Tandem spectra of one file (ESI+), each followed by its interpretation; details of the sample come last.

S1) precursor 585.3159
strong (>30%): 145.0610 [C5H9N2O3+] 413.3010 [C22H41N2O5+]
medium (5-30%): 88.0396 [C3H6NO2+] 106.0500 [C3H8NO3+] 116.0345 [C4H6NO3+] 173.0213 [C3H10O6P+] 395.2919
weak (<5%): 81.0702 97.1011 98.9845 187.0715 [C7H11N2O4+] 242.0423 260.0527 413.3532
What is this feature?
C25H50N2O11P+; most likely C25H49N2O11P as [M+H]+. No structure assigned. Class: Carboxylic acids and derivatives. (p = 0.74). RT 10.7 min.
Ranked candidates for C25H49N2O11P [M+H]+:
- CC(C)CCCCCCCCCCCC(O)CC(=O)NCC(=O)NC(COP(=O)(O)OCC(O)CO)C(=O)O (in silico) (15%)
- not listed (85%)

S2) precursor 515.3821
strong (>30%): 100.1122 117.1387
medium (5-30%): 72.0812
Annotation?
Not annotated. RT 11.1 min.

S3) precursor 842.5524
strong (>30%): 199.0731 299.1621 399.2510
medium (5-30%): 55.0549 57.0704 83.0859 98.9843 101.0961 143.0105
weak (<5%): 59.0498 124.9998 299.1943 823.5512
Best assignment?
Unknown. RT 11.1 min.

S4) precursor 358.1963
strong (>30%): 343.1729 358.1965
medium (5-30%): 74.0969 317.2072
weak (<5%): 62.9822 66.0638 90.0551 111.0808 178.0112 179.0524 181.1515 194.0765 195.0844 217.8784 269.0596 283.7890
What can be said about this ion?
No annotation. RT 11.5 min.

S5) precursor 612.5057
strong (>30%): 89.0598 133.0861
medium (5-30%): 57.0704 [C4H9+] 71.0860 [C5H11+] 85.1015 [C6H13+] 117.0916 [C6H13O2+] 177.1122 285.2779 285.8558 371.2306 400.2601 463.9531 612.5035 [precursor]
weak (<5%): 50.9561
Annotation?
Tentatively CCCCCCCCCCCCCCCCOCCOCCOCCOCCOCCOCCOCCOCCO or a related isomer (C32H66O9, [M+NH4]+). Class: Organooxygen compounds. (p = 0.68). RT 11.9 min.
Ranked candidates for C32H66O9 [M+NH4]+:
- CCCCCCCCCCCCCCCCOCCOCCOCCOCCOCCOCCOCCOCCO (68%)
- not listed (32%)

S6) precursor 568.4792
strong (>30%): 89.0598 133.0862
medium (5-30%): 55.9354 57.0704 [C4H9+] 71.0859 [C5H11+] 74.0968 85.1013 [C6H13+] 97.1016 [C7H13+] 125.1321 [C9H17+] 129.1427 177.1124 221.1396 327.2012 [C14H31O8+] 329.3054 523.4189 568.4752 [precursor]
Best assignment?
Tentatively CCCCCCCCCCCCCCCCOCCOCCOCCOCCOCCOCCOCCO or a related isomer (C30H62O8, [M+NH4]+). (p = 0.63). RT 11.9 min.
Ranked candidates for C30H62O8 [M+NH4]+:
- CCCCCCCCCCCCCCCCOCCOCCOCCOCCOCCOCCOCCO (63%)
- not listed (37%)

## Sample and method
Organism or sample type: Bacteroides thetaiotaomicron
Mass spectrometer: Q Exactive
Preparation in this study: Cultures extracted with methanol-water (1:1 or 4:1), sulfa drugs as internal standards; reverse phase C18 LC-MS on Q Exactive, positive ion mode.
Run details: method: reverse phase C18, positive mode, Q Exactive; medium: PBS 1x enriched with chemical compounds; extract: methanol-water 1:1; time: 120 h; setting: anaerobic; material: bacterial culture
Project: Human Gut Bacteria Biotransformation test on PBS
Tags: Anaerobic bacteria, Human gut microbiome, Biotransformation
